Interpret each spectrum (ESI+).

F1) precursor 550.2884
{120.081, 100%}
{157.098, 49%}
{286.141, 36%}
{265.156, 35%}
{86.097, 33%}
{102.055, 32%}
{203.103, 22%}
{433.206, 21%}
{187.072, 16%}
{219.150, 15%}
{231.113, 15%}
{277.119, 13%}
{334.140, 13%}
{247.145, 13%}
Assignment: Ion C26H40N5O8+, likely [M+H]+ of C26H39N5O8; structure open. tR 2.2 min.
Peaks:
86.097 = C5H12N+
102.055 = C4H8NO2+
120.081 = C8H10N+
157.098 = C7H13N2O2+
187.072 = C7H11N2O4+
203.103 = C8H15N2O4+
219.150 = C13H19N2O+
231.113 = C13H15N2O2+
247.145 = C14H19N2O2+
265.156 = C14H21N2O3+
277.119 = C14H17N2O4+
286.141 = C12H20N3O5+
334.140 = C16H20N3O5+
Ranked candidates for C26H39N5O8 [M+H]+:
CC(C)CC(NC(N)=O)C(=O)NC(CCC(=O)O)C(=O)NC(Cc1ccccc1)C(=O)NC(C(=O)O)C(C)C (in silico) 0.11
not listed 0.89

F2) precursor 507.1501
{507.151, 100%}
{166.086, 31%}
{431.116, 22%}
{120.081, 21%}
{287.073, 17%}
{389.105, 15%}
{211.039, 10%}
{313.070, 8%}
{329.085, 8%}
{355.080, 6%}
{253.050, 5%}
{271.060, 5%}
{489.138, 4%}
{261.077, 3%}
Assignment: Mass differences fit H2O to 489.138. Small ions: 120.081 C8H10N+. Tentative formulas, best first: C16H31N2O14S+ (score 0.28, explains 92%). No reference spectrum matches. tR 0.9 min.

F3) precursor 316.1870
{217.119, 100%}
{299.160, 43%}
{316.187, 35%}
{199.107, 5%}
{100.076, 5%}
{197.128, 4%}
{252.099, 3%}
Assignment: Tentatively Val-Pro-Thr, CC(C)C(N)C(=O)N1CCCC1C(=O)NC(C(=O)O)C(C)O or a related isomer (C14H25N3O5, [M+H]+). Likely class: Carboxylic acids and derivatives. tR 0.6 min.
Peaks:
100.076 = C5H10NO+
199.107 = C9H15N2O3+
217.119 = C9H17N2O4+
299.160 = C14H23N2O5+
316.187 = precursor

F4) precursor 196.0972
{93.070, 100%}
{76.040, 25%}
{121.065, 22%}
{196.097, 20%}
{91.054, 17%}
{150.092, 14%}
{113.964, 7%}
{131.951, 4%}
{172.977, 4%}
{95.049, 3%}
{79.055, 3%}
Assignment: Tentatively the lipid FA 8:3 amide of glycine (C10H13NO3, [M+H]+). tR 2.2 min.
Peaks:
76.040 = C2H6NO2+
91.054 = C7H7+
93.070 = C7H9+
121.065 = C8H9O+
150.092 = C9H12NO+
196.097 = precursor

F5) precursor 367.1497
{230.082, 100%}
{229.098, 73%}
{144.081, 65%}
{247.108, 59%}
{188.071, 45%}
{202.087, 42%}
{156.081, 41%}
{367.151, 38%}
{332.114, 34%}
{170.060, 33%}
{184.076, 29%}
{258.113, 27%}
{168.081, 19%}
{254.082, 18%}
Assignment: [M+H]+ of C17H22N2O7; probably 1-beta-D-Glucopyranosyl-L-tryptophan, NC(Cc1cn(C2OC(CO)C(O)C(O)C2O)c2ccccc12)C(=O)O or a near isomer. tR 0.9 min.
Peaks:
144.081 = C10H10N+
156.081 = C11H10N+
168.081 = C12H10N+
170.060 = C11H8NO+
184.076 = C12H10NO+
188.071 = C11H10NO2+
202.087 = C12H12NO2+
229.098 = C13H13N2O2+
230.082 = C13H12NO3+
247.108 = C13H15N2O3+
254.082 = C15H12NO3+
258.113 = C15H16NO3+
332.114 = C17H18NO6+
367.151 = precursor
Ranked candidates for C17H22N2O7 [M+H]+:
Tryptophan 2-C-mannoside, NC(Cc1c(C2OC(CO)C(O)C(O)C2O)[nH]c2ccccc12)C(=O)O 0.30
O=C(O)C1Cc2c([nH]c3ccccc23)C(C(O)C(O)C(O)C(O)CO)N1 0.12
1-beta-D-Glucopyranosyl-L-tryptophan, NC(Cc1cn(C2OC(CO)C(O)C(O)C2O)c2ccccc12)C(=O)O 0.10
not listed 0.48

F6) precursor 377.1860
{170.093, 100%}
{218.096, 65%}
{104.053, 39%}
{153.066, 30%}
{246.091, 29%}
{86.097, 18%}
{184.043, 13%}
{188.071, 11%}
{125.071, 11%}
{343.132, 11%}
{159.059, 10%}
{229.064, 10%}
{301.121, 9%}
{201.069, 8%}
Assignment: Tentative formulas, best first: C15H29N4O5S+ (score 0.63, explains 96%). Top candidate: [M+H]+ of C15H28N4O5S. Under C15H29N4O5S+: fragment formulas: 301.121 C13H21N2O4S+, 246.091 C9H16N3O3S+, 229.064 C9H13N2O3S+, 218.096 C8H16N3O2S+, 201.069 C8H13N2O2S+, 188.071 C11H10NO2+, 184.043 C8H10NO2S+, 170.093 C7H12N3O2+, 159.059 C6H11N2OS+, 153.066 C7H9N2O2+, 125.071 C6H9N2O+, 104.053 C4H10NS+, 86.097 C5H12N+. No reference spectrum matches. tR 2.1 min.

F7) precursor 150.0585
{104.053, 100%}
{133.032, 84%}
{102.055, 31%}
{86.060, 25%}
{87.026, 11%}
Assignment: [M+H]+ of C5H11NO2S, probably Methionine, CSCCC(N)C(=O)O. Likely class: Carboxylic acids and derivatives. tR 0.5 min.
Peaks:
86.060 = C4H8NO+
87.026 = C4H7S+
102.055 = C4H8NO2+
104.053 = C4H10NS+
133.032 = C5H9O2S+
Ranked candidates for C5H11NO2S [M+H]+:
Methionine, CSCCC(N)C(=O)O 0.90
not listed 0.10

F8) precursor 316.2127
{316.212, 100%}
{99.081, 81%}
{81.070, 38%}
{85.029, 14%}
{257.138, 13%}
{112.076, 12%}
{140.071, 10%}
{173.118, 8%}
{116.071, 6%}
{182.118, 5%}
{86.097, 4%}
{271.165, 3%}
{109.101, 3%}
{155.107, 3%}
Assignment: Composition C16H30NO5+; not identified further. This scan alone may not settle the call. tR 2.3 min.
Peaks:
81.070 = C6H9+
85.029 = C4H5O2+
86.097 = C5H12N+
99.081 = C6H11O+
109.101 = C8H13+
112.076 = C6H10NO+
116.071 = C5H10NO2+
140.071 = C7H10NO2+
155.107 = C9H15O2+
173.118 = C9H17O3+
182.118 = C10H16NO2+
257.138 = C13H21O5+
316.212 = precursor

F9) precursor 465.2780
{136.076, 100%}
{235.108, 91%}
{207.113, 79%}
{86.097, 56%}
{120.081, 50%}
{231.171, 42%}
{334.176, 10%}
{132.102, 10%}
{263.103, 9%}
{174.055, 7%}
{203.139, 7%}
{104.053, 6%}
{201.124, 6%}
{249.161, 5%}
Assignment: Small ions: 136.076 C8H10NO+, 132.102 C6H14NO2+, 120.081 C8H10N+, 86.097 C5H12N+. Tentative formulas, best first: C25H41N2O4S+ (score 0.33, explains 95%). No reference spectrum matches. tR 2.2 min.

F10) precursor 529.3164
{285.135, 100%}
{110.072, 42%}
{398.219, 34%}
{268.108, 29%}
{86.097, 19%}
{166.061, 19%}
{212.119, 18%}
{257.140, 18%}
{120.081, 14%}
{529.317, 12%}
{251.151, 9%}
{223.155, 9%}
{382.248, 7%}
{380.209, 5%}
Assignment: Small ions: 120.081 C8H10N+, 110.072 C5H8N3+, 86.097 C5H12N+. No confident formula. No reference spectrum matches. tR 2.3 min.

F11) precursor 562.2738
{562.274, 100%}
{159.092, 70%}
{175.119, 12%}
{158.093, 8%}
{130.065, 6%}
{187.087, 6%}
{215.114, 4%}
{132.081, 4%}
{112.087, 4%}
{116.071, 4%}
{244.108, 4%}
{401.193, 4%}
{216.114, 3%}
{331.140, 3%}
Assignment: Ion formula probably C24H36N9O7+. Likely class: Polypeptides. tR 2.0 min.
Peaks:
112.087 = C5H10N3+
116.071 = C5H10NO2+
130.065 = C9H8N+
132.081 = C9H10N+
158.093 = C6H12N3O2+
159.092 = C10H11N2+
175.119 = C6H15N4O2+
187.087 = C11H11N2O+
215.114 = C8H15N4O3+
216.114 = C12H14N3O+
244.108 = C13H14N3O2+
331.140 = C16H19N4O4+
401.193 = C19H25N6O4+
562.274 = precursor
Ranked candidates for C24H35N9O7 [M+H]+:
N=C(N)NCCCC(NC(=O)CNC(=O)C(Cc1c[nH]c2ccccc12)NC(=O)CNC(=O)C(N)CO)C(=O)O (in silico) 0.11
not listed 0.89

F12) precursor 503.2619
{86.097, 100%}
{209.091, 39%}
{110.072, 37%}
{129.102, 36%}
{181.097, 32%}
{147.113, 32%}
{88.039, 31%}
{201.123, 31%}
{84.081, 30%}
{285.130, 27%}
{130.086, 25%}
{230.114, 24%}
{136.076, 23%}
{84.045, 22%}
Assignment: Ion C24H35N6O6+, likely [M+H]+ of C24H34N6O6; structure open. Likely class: Polypeptides. This scan alone may not settle the call. tR 2.0 min.
Peaks:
84.045 = C4H6NO+
84.081 = C5H10N+
86.097 = C5H12N+
88.039 = C3H6NO2+
110.072 = C5H8N3+
129.102 = C6H13N2O+
130.086 = C6H12NO2+
136.076 = C8H10NO+
147.113 = C6H15N2O2+
181.097 = C9H13N2O2+
201.123 = C9H17N2O3+
230.114 = C9H16N3O4+
285.130 = C10H17N6O4+
Ranked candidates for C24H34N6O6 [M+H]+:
CC(C)C(NC(=O)C(NC(=O)C(Cc1cnc[nH]1)NC(=O)C(N)Cc1ccccc1)C(C)O)C(=O)O (in silico) 0.20
not listed 0.80

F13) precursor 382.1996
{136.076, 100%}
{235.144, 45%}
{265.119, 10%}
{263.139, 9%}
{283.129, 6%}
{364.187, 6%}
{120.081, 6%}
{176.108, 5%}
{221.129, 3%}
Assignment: Ion C18H28N3O6+, likely [M+H]+ of C18H27N3O6; structure open. tR 1.3 min.
Peaks:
120.081 = C8H10N+
136.076 = C8H10NO+
176.108 = C11H14NO+
235.144 = C13H19N2O2+
263.139 = C14H19N2O3+
265.119 = C13H17N2O4+
283.129 = C13H19N2O5+
364.187 = C18H26N3O5+
Ranked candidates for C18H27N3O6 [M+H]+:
Val-Tyr-Thr, CC(C)C(N)C(=O)NC(Cc1ccc(O)cc1)C(=O)NC(C(=O)O)C(C)O 0.30
not listed 0.70

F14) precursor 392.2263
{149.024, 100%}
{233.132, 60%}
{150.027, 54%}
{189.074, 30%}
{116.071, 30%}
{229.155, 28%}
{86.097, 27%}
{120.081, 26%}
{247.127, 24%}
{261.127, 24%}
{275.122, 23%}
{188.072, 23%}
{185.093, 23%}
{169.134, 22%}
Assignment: Small ions: 169.134 C9H17N2O+, 120.081 C8H10N+, 116.071 C5H10NO2+, 86.097 C5H12N+. No confident formula. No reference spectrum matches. tR 2.2 min.

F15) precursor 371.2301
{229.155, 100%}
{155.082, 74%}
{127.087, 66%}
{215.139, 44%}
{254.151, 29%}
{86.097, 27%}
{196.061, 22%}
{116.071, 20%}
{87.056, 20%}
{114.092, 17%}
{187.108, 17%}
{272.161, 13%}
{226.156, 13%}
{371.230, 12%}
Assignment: Ion formula probably C17H31N4O5+. This ion alone may not settle the call. tR 2.0 min.
Peaks:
86.097 = C5H12N+
87.056 = C3H7N2O+
114.092 = C6H12NO+
116.071 = C5H10NO2+
127.087 = C6H11N2O+
155.082 = C7H11N2O2+
187.108 = C8H15N2O3+
196.061 = C9H10NO4+
215.139 = C10H19N2O3+
226.156 = C11H20N3O2+
229.155 = C11H21N2O3+
254.151 = C12H20N3O3+
272.161 = C12H22N3O4+
371.230 = precursor

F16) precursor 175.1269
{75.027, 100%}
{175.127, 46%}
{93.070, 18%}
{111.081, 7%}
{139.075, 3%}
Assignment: Ion C8H19N2S+, likely [M+H]+ of C8H18N2S; structure open. tR 2.0 min.
Peaks:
75.027 = C3H7S+
93.070 = C7H9+
175.127 = precursor

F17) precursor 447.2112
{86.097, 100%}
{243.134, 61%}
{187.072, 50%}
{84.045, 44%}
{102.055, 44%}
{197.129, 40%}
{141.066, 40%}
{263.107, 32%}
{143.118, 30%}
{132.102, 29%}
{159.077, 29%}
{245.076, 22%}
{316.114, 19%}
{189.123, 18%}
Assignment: Small ions: 159.077 C6H11N2O3+, 143.118 C7H15N2O+, 141.066 C6H9N2O2+, 132.102 C6H14NO2+, 102.055 C4H8NO2+, 86.097 C5H12N+, 84.045 C4H6NO+. Tentative formulas, best first: C21H32N2NaO7+ (score 0.20, explains 96%). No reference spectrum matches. tR 2.0 min.

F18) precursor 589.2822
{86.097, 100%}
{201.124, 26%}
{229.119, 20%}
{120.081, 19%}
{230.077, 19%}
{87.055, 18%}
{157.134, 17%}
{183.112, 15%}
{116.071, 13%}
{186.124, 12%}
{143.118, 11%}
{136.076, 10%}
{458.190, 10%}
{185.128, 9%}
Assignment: Ion formula probably C24H41N6O11+. This spectrum alone may not be enough to confirm it. tR 2.1 min.
Peaks:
86.097 = C5H12N+
87.055 = C3H7N2O+
116.071 = C5H10NO2+
120.081 = C8H10N+
136.076 = C8H10NO+
143.118 = C7H15N2O+
157.134 = C8H17N2O+
183.112 = C9H15N2O2+
185.128 = C9H17N2O2+
186.124 = C8H16N3O2+
201.124 = C9H17N2O3+
230.077 = C8H12N3O5+
458.190 = C18H28N5O9+

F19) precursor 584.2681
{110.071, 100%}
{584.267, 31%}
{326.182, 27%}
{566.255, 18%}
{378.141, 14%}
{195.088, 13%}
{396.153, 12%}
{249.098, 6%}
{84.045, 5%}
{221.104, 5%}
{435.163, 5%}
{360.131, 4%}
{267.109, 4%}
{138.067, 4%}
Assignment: Small ions: 110.071 C5H8N3+, 84.045 C4H6NO+. Tentative formulas, best first: C24H38N7O10+ (score 0.15, explains 93%). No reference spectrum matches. tR 1.1 min.

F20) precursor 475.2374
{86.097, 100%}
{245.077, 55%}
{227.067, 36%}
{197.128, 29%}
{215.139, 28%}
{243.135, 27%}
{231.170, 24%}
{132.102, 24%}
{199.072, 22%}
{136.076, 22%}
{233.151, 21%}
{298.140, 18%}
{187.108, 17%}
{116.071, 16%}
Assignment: Small ions: 136.076 C8H10NO+, 132.102 C6H14NO2+, 116.071 C5H10NO2+, 86.097 C5H12N+. No confident formula. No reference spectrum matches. tR 2.1 min.

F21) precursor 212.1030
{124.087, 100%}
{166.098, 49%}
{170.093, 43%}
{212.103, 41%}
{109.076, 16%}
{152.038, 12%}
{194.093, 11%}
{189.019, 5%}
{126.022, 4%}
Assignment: [M+H]+ of C9H13N3O3; best candidate, uncertain: N-Acetyl-1-methyl-histidine, CC(=O)NC(Cc1cn(C)cn1)C(=O)O. Likely class: Carboxylic acids and derivatives. tR 0.5 min.
Peaks:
109.076 = C6H9N2+
124.087 = C6H10N3+
166.098 = C8H12N3O+
170.093 = C7H12N3O2+
194.093 = C9H12N3O2+
212.103 = precursor
Ranked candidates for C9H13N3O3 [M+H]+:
N-Acetyl-1-methyl-histidine, CC(=O)NC(Cc1cn(C)cn1)C(=O)O 0.51
N-Acetyl-3-methylhistidine, CC(=O)NC(Cc1cncn1C)C(=O)O 0.05
not listed 0.44

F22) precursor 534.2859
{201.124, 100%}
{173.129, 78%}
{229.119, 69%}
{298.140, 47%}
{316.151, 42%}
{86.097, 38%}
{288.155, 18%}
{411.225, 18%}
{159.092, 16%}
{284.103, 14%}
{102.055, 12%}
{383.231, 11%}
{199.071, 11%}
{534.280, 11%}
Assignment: Small ions: 173.129 C8H17N2O2+, 159.092 C10H11N2+, 102.055 C4H8NO2+, 86.097 C5H12N+. No confident formula. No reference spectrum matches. tR 2.0 min.

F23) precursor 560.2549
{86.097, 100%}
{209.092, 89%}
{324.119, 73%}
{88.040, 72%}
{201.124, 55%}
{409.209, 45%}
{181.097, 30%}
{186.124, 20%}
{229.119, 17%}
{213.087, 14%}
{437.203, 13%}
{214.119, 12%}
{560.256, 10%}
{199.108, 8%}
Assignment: Ion C23H38N5O11+, likely [M+H]+ of C23H37N5O11; structure open. tR 2.0 min.
Peaks:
86.097 = C5H12N+
88.040 = C3H6NO2+
181.097 = C9H13N2O2+
186.124 = C8H16N3O2+
199.108 = C9H15N2O3+
201.124 = C9H17N2O3+
209.092 = C10H13N2O3+
213.087 = C9H13N2O4+
214.119 = C9H16N3O3+
229.119 = C10H17N2O4+
324.119 = C14H18N3O6+
560.256 = precursor

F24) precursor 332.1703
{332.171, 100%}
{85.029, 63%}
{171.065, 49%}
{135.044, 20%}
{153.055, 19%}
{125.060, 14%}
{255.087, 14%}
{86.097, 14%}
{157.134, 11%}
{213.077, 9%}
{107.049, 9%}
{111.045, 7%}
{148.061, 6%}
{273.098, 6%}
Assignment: Likely the lipid CAR 8:2;O3 (C15H25NO7, [M+H]+). tR 0.8 min.
Peaks:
85.029 = C4H5O2+
86.097 = C5H12N+
107.049 = C7H7O+
111.045 = C6H7O2+
125.060 = C7H9O2+
135.044 = C8H7O2+
148.061 = C5H10NO4+
153.055 = C8H9O3+
171.065 = C8H11O4+
213.077 = C10H13O5+
255.087 = C12H15O6+
273.098 = C12H17O7+
332.171 = precursor

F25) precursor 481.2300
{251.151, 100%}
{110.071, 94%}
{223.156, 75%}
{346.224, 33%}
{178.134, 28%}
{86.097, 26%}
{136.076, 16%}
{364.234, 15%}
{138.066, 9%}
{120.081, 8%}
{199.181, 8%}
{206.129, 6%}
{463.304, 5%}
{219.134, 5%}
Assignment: Small ions: 138.066 C6H8N3O+, 136.076 C8H10NO+, 120.081 C8H10N+, 110.071 C5H8N3+, 86.097 C5H12N+. Tentative formulas, best first: C22H33N4O8+ (score 0.14, explains 92%). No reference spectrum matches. tR 2.1 min.

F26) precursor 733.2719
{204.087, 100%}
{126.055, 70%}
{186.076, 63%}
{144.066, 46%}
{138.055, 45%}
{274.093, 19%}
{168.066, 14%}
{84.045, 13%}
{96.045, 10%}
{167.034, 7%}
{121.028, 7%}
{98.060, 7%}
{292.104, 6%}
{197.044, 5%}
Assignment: Small ions: 168.066 C8H10NO3+, 144.066 C6H10NO3+, 138.055 C7H8NO2+, 126.055 C6H8NO2+, 98.060 C5H8NO+, 96.045 C5H6NO+, 84.045 C4H6NO+. No confident formula. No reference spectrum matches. tR 0.9 min.

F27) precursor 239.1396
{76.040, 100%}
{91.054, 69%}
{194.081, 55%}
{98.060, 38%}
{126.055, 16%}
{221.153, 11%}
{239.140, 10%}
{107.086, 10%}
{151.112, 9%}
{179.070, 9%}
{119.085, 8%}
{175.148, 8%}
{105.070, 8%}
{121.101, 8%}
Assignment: Ion formula probably C12H19N2O3+. This scan alone may not settle the call. tR 2.2 min.
Peaks:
76.040 = C2H6NO2+
91.054 = C7H7+
98.060 = C5H8NO+
105.070 = C8H9+
107.086 = C8H11+
119.085 = C9H11+
121.101 = C9H13+
126.055 = C6H8NO2+
151.112 = C10H15O+
179.070 = C10H11O3+
194.081 = C10H12NO3+
239.140 = precursor
Ranked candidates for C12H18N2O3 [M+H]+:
CC(=O)NC(CCCCn1cccc1)C(=O)O (in silico) 0.08
CC(=O)c1cccn1CCCCC(N)C(=O)O (in silico) 0.03
not listed 0.89

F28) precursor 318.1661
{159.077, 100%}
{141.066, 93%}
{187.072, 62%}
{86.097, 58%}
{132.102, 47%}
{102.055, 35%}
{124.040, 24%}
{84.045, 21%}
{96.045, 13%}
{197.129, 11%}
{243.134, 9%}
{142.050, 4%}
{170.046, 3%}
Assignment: Tentatively Gly-Glu-Leu, CC(C)CC(NC(=O)C(CCC(=O)O)NC(=O)CN)C(=O)O or a related isomer (C13H23N3O6, [M+H]+). Likely class: Carboxylic acids and derivatives. tR 1.3 min.
Peaks:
84.045 = C4H6NO+
86.097 = C5H12N+
96.045 = C5H6NO+
102.055 = C4H8NO2+
124.040 = C6H6NO2+
132.102 = C6H14NO2+
141.066 = C6H9N2O2+
142.050 = C6H8NO3+
159.077 = C6H11N2O3+
187.072 = C7H11N2O4+
197.129 = C10H17N2O2+
243.134 = C11H19N2O4+
Ranked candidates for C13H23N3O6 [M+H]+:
Gly-Glu-Leu, CC(C)CC(NC(=O)C(CCC(=O)O)NC(=O)CN)C(=O)O 0.33
Gly-Glu-Ile, CCC(C)C(NC(=O)C(CCC(=O)O)NC(=O)CN)C(=O)O 0.09
not listed 0.58

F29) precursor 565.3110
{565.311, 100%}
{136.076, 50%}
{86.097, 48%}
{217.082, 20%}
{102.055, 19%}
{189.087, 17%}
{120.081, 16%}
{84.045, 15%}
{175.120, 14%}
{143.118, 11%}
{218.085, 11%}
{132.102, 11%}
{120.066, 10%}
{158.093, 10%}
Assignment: Small ions: 158.093 C6H12N3O2+, 143.118 C7H15N2O+, 136.076 C8H10NO+, 132.102 C6H14NO2+, 120.081 C8H10N+, 120.066 C4H10NO3+, 102.055 C4H8NO2+, 86.097 C5H12N+, 84.045 C4H6NO+. No confident formula. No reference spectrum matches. tR 2.0 min.

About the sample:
Organism: Mus musculus
Acquired on: Q Exactive
Preparation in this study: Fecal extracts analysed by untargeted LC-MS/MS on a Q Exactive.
Medium: high-fat diet
Material: feces
Treatment: BSH active (BSH+)
Data set: BSH diet mouse fecal QE
Keywords: bile, bile salt hydrolase, diet, fecal
Accession: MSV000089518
